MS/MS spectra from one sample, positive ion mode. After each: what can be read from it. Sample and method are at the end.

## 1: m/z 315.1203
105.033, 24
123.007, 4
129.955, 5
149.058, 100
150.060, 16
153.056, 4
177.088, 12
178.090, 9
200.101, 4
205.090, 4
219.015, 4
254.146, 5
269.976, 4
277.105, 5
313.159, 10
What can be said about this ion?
Likely Diethylene glycol dibenzoate, O=C(OCCOCCOC(=O)c1ccccc1)c1ccccc1 (C18H18O5, [M+H]+). A better scan would help confirm this. Confidence 0.79. Retention time: 1.9 min.
Annotated peaks: 105.033 C7H5O+ benzoyl; 149.058 C9H9O2+ (loss of C9H10O3); 177.088 C11H13O2+ (loss of C7H6O3); 277.105 C15H17O5+ (loss of C3H2)
Structure candidates for C18H18O5 [M+H]+, most likely first: 0.79 Diethylene glycol dibenzoate, O=C(OCCOCCOC(=O)c1ccccc1)c1ccccc1; 0.21 something else

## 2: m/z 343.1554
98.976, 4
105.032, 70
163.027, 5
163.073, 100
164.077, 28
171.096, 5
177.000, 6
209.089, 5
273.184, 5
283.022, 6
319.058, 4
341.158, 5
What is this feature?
[M+H]+ of C20H22O5; best candidate, uncertain: Di(propylene glycol) dibenzoate, CC(COCC(C)OC(=O)c1ccccc1)OC(=O)c1ccccc1. A better scan would help confirm this. Confidence 0.51. Retention time: 1.6 min.
Annotated peaks: 105.032 C7H5O+; 163.073 C10H11O2+ (loss of C10H12O3)
Structure candidates for C20H22O5 [M+H]+, most likely first: 0.51 Di(propylene glycol) dibenzoate, CC(COCC(C)OC(=O)c1ccccc1)OC(=O)c1ccccc1; 0.16 2-(2-benzoyloxypropoxy)propyl benzoate, CC(COC(=O)c1ccccc1)OCC(C)OC(=O)c1ccccc1; 0.05 3-(3-benzoyloxypropoxy)propyl benzoate, O=C(OCCCOCCCOC(=O)c1ccccc1)c1ccccc1; 0.05 2-(1-benzoyloxypropan-2-yloxy)propyl benzoate, CC(COC(=O)c1ccccc1)OC(C)COC(=O)c1ccccc1; 0.23 something else

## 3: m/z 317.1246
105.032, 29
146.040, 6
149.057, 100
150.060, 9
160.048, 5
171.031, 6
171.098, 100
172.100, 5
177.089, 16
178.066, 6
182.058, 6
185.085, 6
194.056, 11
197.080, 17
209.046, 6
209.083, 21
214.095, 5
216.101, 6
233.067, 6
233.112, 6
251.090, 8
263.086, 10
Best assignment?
Ion C14H21O8+, likely [M+H]+ of C14H20O8; structure open. A better scan would help confirm this. Confidence 0.81. Retention time: 2.1 min.
Annotated peaks: 105.032 C7H5O+; 149.057 C9H9O2+ (loss of C5H12O6); 177.089 C11H13O2+ (loss of C3H8O6); 197.080 C10H13O4+ (loss of C4H8O4); 251.090 C13H15O5+ (loss of CH6O3)

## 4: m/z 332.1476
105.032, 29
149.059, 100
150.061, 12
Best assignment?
Likely Diethylene glycol dibenzoate, O=C(OCCOCCOC(=O)c1ccccc1)c1ccccc1 (C18H18O5, [M+NH4]+). A better scan would help confirm this. Confidence 0.83. Retention time: 0.9 min.
Annotated peaks: 105.032 C7H5O+ benzoyl; 149.059 C9H9O2+ (loss of C9H13NO3)
Structure candidates for C18H18O5 [M+NH4]+, most likely first: 0.83 Diethylene glycol dibenzoate, O=C(OCCOCCOC(=O)c1ccccc1)c1ccccc1; 0.17 something else

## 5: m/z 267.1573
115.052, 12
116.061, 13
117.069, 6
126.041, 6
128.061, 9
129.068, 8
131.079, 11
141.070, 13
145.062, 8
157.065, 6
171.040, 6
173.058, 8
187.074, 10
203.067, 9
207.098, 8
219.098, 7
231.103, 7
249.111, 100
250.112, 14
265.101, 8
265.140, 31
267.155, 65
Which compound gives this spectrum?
Best ion formula, uncertain: C15H23O4+. A better scan would help confirm this. Much of the strong signal is not assigned to this ion. Retention time: 2.6 min.

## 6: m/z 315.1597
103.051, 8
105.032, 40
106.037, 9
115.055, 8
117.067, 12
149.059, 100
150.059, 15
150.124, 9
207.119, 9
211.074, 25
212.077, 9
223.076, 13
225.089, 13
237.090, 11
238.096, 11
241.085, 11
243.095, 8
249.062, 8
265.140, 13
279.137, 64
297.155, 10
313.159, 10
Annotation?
Best ion formula, uncertain: C19H23O4+. Confidence 0.68. Retention time: 2.5 min.
Annotated peaks: 105.032 C7H5O+; 115.055 C9H7+; 149.059 C9H9O2+ (loss of C10H14O2); 211.074 C14H11O2+ (loss of C5H12O2); 225.089 C15H13O2+ (loss of C4H10O2); 237.090 C16H13O2+ (loss of C3H10O2); 241.085 C15H13O3+ (loss of C4H10O); 265.140 C15H21O4+ (loss of C4H2); 279.137 C19H19O2+ (loss of 2 H2O)

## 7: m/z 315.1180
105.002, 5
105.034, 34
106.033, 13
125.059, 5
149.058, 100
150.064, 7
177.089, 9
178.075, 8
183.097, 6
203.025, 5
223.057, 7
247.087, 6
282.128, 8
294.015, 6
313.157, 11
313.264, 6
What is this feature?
Likely Diethylene glycol dibenzoate, O=C(OCCOCCOC(=O)c1ccccc1)c1ccccc1 (C18H18O5, [M+H]+). Confidence 0.84. Retention time: 1.5 min.
Annotated peaks: 105.034 C7H5O+ benzoyl; 125.059 C7H9O2+ (loss of C11H10O3); 149.058 C9H9O2+ (loss of C9H10O3); 177.089 C11H13O2+ (loss of C7H6O3); 223.057 C11H11O5+ (loss of C7H8)
Structure candidates for C18H18O5 [M+H]+, most likely first: 0.84 Diethylene glycol dibenzoate, O=C(OCCOCCOC(=O)c1ccccc1)c1ccccc1; 0.16 something else

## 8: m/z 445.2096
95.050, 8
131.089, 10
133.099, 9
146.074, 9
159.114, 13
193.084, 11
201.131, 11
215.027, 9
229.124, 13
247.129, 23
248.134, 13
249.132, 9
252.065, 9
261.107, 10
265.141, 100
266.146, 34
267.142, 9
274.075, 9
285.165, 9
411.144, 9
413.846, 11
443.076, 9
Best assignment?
[M+H]+ of C21H32O10; a weak lead is dihydrophaseic acid 4-O-glucoside, CC(C=CC1(O)C2(C)COC1(C)CC(OC1OC(CO)C(O)C(O)C1O)C2)=CC(=O)O or something close to it. Confidence 0.54. Retention time: 2.4 min.
Annotated peaks: 95.050 C6H7O+; 133.099 C10H13+; 193.084 C11H13O3+; 247.129 C15H19O3+ (loss of C6H14O7); 249.132 C11H21O6+ (loss of C10H12O4); 265.141 C15H21O4+ (loss of C6H12O6); 285.165 C15H25O5+ (loss of C6H8O5)
Structure candidates for C21H32O10 [M+H]+, most likely first: 0.54 dihydrophaseic acid 4-O-glucoside, CC(C=CC1(O)C2(C)COC1(C)CC(OC1OC(CO)C(O)C(O)C1O)C2)=CC(=O)O; 0.46 something else

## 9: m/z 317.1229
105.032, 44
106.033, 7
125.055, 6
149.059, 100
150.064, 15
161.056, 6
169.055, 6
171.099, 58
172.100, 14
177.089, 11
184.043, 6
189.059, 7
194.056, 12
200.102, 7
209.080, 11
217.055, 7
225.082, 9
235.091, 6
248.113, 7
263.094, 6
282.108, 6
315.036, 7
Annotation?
Best ion formula, uncertain: C14H21O8+. A better scan would help confirm this. Confidence 0.69. Retention time: 2.0 min.
Annotated peaks: 105.032 C7H5O+; 149.059 C9H9O2+ (loss of C5H12O6); 171.099 C9H15O3+ (loss of C5H6O5); 177.089 C11H13O2+ (loss of C3H8O6); 209.080 C11H13O4+ (loss of C3H8O4)

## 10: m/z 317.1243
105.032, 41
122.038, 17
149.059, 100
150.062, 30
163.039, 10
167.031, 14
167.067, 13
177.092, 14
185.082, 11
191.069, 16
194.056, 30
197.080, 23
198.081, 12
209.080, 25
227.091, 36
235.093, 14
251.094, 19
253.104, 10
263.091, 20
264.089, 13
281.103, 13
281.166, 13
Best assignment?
Ion C14H21O8+, likely [M+H]+ of C14H20O8; structure open. A better scan would help confirm this. Confidence 0.84. Retention time: 2.2 min.
Annotated peaks: 105.032 C7H5O+; 149.059 C9H9O2+ (loss of C5H12O6); 163.039 C9H7O3+ (loss of C5H14O5); 177.092 C11H13O2+ (loss of C3H8O6); 185.082 C9H13O4+ (loss of C5H8O4); 191.069 C11H11O3+ (loss of C3H10O5); 197.080 C10H13O4+ (loss of C4H8O4); 209.080 C11H13O4+ (loss of C3H8O4); 227.091 C11H15O5+ (loss of C3H6O3); 235.093 C13H15O4+ (loss of CH6O4); 253.104 C13H17O5+ (loss of CH2O2 + H2O); 263.091 C14H15O5+ (loss of 3 H2O); 281.103 C14H17O6+ (loss of 2 H2O)

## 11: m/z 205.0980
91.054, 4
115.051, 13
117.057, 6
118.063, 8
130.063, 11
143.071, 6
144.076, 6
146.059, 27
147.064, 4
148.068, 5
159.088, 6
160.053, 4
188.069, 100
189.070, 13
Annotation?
Ion C11H13N2O2+, likely [M+H]+ of C11H12N2O2; structure open. Confidence 0.87. Retention time: 1.2 min.
Annotated peaks: 91.054 C7H7+ (loss of C4H6N2O2); 115.051 C4H7N2O2+ (loss of C7H6); 118.063 C8H8N+ (loss of C3H5NO2); 130.063 C9H8N+ (loss of C2H5NO2); 146.059 C9H8NO+ (loss of C2H5NO); 188.069 C11H10NO2+ (loss of NH3)
Structure candidates for C11H12N2O2 [M+H]+, most likely first: 0.21 2-(1H-indol-3-ylmethylamino)acetic acid, O=C(O)CNCc1c[nH]c2ccccc12; 0.17 Tryptophan, NC(Cc1c[nH]c2ccccc12)C(=O)O; 0.62 something else

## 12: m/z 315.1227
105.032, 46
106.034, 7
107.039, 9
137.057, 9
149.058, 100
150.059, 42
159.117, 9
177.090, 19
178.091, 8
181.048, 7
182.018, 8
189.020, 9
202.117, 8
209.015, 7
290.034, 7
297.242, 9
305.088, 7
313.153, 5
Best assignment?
[M+H]+ of C18H18O5; best candidate, uncertain: Diethylene glycol dibenzoate, O=C(OCCOCCOC(=O)c1ccccc1)c1ccccc1. A better scan would help confirm this. Confidence 0.69. Retention time: 0.8 min.
Annotated peaks: 105.032 C7H5O+; 137.057 C8H9O2+ (loss of C10H10O3); 149.058 C9H9O2+ (loss of C9H10O3); 159.117 C12H15+ (loss of C6H4O5); 177.090 C11H13O2+ (loss of C7H6O3); 181.048 C9H9O4+ (loss of C9H10O)
Structure candidates for C18H18O5 [M+H]+, most likely first: 0.69 Diethylene glycol dibenzoate, O=C(OCCOCCOC(=O)c1ccccc1)c1ccccc1; 0.31 something else

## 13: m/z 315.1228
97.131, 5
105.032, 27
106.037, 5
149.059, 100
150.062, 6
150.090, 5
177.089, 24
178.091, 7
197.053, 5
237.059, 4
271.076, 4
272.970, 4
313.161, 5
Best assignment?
Likely Diethylene glycol dibenzoate, O=C(OCCOCCOC(=O)c1ccccc1)c1ccccc1 (C18H18O5, [M+H]+). Confidence 0.83. Retention time: 0.8 min.
Annotated peaks: 105.032 C7H5O+ benzoyl; 149.059 C9H9O2+ (loss of C9H10O3); 177.089 C11H13O2+ (loss of C7H6O3)
Structure candidates for C18H18O5 [M+H]+, most likely first: 0.83 Diethylene glycol dibenzoate, O=C(OCCOCCOC(=O)c1ccccc1)c1ccccc1; 0.17 something else

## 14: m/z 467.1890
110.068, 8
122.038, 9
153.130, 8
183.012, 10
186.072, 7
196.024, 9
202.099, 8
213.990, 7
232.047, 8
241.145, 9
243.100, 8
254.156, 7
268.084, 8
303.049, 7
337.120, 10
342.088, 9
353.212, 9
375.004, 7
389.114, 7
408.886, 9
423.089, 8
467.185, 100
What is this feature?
Best ion formula, uncertain: C21H32NaO10+. Another ion of the same compound would help confirm this. Retention time: 2.5 min.

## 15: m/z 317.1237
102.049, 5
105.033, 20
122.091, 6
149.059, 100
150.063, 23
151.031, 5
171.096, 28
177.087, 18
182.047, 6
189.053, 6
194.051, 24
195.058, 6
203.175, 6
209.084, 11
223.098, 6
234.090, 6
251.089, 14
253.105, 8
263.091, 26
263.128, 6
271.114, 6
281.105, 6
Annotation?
Ion C14H21O8+, likely [M+H]+ of C14H20O8; structure open. A better scan would help confirm this. Confidence 0.87. Retention time: 2.2 min.
Annotated peaks: 105.033 C7H5O+; 149.059 C9H9O2+ (loss of C5H12O6); 189.053 C11H9O3+ (loss of C3H12O5); 251.089 C13H15O5+ (loss of CH6O3); 253.105 C13H17O5+ (loss of CH2O2 + H2O); 263.091 C14H15O5+ (loss of 3 H2O); 271.114 C13H19O6+ (loss of CH2O2)

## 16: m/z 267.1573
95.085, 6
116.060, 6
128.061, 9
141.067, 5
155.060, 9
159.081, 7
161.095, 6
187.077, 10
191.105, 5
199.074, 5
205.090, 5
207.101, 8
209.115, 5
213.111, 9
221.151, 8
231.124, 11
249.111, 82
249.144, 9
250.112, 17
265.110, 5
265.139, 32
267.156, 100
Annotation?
Best ion formula, uncertain: C15H23O4+. A better scan would help confirm this. Much of the strong signal is not assigned to this ion. Retention time: 2.6 min.

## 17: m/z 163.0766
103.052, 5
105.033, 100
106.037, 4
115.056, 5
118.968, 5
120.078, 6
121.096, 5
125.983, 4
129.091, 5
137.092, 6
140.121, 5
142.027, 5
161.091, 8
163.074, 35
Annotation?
Best ion formula, uncertain: C10H11O2+. A better scan would help confirm this. Confidence 0.71. Retention time: 1.4 min.
Annotated peaks: 103.052 C8H7+ (loss of C2H4O2); 105.033 C7H5O+ (loss of C3H6O); 163.074 C10H11O2+ (precursor)
Structure candidates for C10H10O2 [M+H]+, most likely first: 0.11 Allyl benzoate, C=CCOC(=O)c1ccccc1; 0.07 Benzoylacetone, CC(=O)CC(=O)c1ccccc1; 0.05 1-(7-methoxycyclohepta-1,3,4,6-tetraen-1-yl)ethanone, COC1=CC=C=CC=C1C(C)=O; 0.05 1-hexa-1,3,5-triynoxybutan-2-ol, C#CC#CC#COCC(O)CC; 0.03 cyclopropyl benzoate, O=C(OC1CC1)c1ccccc1; 0.69 something else

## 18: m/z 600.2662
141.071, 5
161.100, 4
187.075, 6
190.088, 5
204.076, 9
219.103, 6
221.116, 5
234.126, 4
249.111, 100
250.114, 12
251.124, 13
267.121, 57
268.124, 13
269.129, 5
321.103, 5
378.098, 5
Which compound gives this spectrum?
[M+NH4]+ of C28H38O13; a weak lead is Lyoniresinol 9'-glucoside, COc1cc(C2c3c(cc(OC)c(O)c3OC)CC(CO)C2COC2OC(CO)C(O)C(O)C2O)cc(OC)c1O or something close to it. Confidence 0.54. Retention time: 2.7 min.
Annotated peaks: 187.075 C12H11O2+; 221.116 C13H17O3+; 234.126 C17H16N+; 249.111 C14H17O4+; 251.124 C14H19O4+; 267.121 C14H19O5+; 378.098 C14H20NO11+
Structure candidates for C28H38O13 [M+NH4]+, most likely first: 0.54 Lyoniresinol 9'-glucoside, COc1cc(C2c3c(cc(OC)c(O)c3OC)CC(CO)C2COC2OC(CO)C(O)C(O)C2O)cc(OC)c1O; 0.17 Lyoniresinol 9-glucoside, COc1cc(C2c3c(cc(OC)c(O)c3OC)CC(COC3OC(CO)C(O)C(O)C3O)C2CO)cc(OC)c1O; 0.29 something else

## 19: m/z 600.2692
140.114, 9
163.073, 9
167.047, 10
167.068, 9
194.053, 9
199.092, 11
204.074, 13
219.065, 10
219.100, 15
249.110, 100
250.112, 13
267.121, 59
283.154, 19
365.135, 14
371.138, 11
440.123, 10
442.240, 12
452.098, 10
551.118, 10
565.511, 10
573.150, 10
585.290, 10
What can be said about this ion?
Likely Lyoniresinol 9'-glucoside, COc1cc(C2c3c(cc(OC)c(O)c3OC)CC(CO)C2COC2OC(CO)C(O)C(O)C2O)cc(OC)c1O or a close isomer (C28H38O13, [M+NH4]+). Confidence 0.90. Retention time: 2.5 min.
Annotated peaks: 163.073 C10H11O2+; 167.047 C12H7O+; 167.068 C9H11O3+; 219.065 C12H11O4+; 219.100 C13H15O3+; 249.110 C14H17O4+; 267.121 C14H19O5+; 283.154 C15H23O5+; 442.240 C22H36NO8+ (loss of C6H6O5)
Structure candidates for C28H38O13 [M+NH4]+, most likely first: 0.24 Lyoniresinol 9'-glucoside, COc1cc(C2c3c(cc(OC)c(O)c3OC)CC(CO)C2COC2OC(CO)C(O)C(O)C2O)cc(OC)c1O; 0.04 COc1cc(C2c3c(cc(OC)c(OC)c3O)CC(CO)C2COC2OC(CO)C(O)C(O)C2O)cc(OC)c1O; 0.03 COc1cc(C2c3c(cc(OC)c(OC)c3O)CC(COC3OC(CO)C(O)C(O)C3O)C2CO)cc(O)c1OC; 0.03 Lyoniresinol 9-glucoside, COc1cc(C2c3c(cc(OC)c(O)c3OC)CC(COC3OC(CO)C(O)C(O)C3O)C2CO)cc(OC)c1O; 0.66 something else

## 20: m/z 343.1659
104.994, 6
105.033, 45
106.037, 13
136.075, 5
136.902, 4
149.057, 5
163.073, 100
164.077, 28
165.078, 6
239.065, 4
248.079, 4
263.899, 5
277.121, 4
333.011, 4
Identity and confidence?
Best ion formula, uncertain: C19H23N2O4+. A better scan would help confirm this. Confidence 0.71. Retention time: 1.6 min.
Annotated peaks: 105.033 C7H5O+; 136.075 C8H10NO+; 149.057 C9H9O2+ (loss of C10H14N2O2); 163.073 C10H11O2+ (loss of C9H12N2O2)

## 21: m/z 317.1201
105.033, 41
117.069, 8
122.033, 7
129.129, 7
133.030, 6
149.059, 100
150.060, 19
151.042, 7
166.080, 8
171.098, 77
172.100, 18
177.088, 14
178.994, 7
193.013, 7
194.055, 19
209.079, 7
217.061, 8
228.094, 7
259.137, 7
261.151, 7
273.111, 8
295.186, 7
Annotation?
Ion C14H21O8+, likely [M+H]+ of C14H20O8; structure open. A better scan would help confirm this. Confidence 0.76. Retention time: 2.1 min.
Annotated peaks: 105.033 C7H5O+; 117.069 C9H9+; 149.059 C9H9O2+ (loss of C5H12O6); 177.088 C11H13O2+ (loss of C3H8O6); 209.079 C11H13O4+ (loss of C3H8O4)

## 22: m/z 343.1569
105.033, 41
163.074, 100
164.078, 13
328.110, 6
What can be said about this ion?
[M+H]+ of C20H22O5; a weak lead is Di(propylene glycol) dibenzoate, CC(COCC(C)OC(=O)c1ccccc1)OC(=O)c1ccccc1 or something close to it. A better scan would help confirm this. Confidence 0.67. Retention time: 1.7 min.
Annotated peaks: 105.033 C7H5O+; 163.074 C10H11O2+ (loss of C10H12O3)
Structure candidates for C20H22O5 [M+H]+, most likely first: 0.47 Di(propylene glycol) dibenzoate, CC(COCC(C)OC(=O)c1ccccc1)OC(=O)c1ccccc1; 0.16 2-(2-benzoyloxypropoxy)propyl benzoate, CC(COC(=O)c1ccccc1)OCC(C)OC(=O)c1ccccc1; 0.05 3-(3-benzoyloxypropoxy)propyl benzoate, O=C(OCCCOCCCOC(=O)c1ccccc1)c1ccccc1; 0.05 2-(1-benzoyloxypropan-2-yloxy)propyl benzoate, CC(COC(=O)c1ccccc1)OC(C)COC(=O)c1ccccc1; 0.27 something else

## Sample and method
Organism or sample type: Homo sapiens
Mass spectrometer: maXis
Preparation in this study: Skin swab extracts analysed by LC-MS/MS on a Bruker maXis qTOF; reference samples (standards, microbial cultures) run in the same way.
Material: skin swab
Project: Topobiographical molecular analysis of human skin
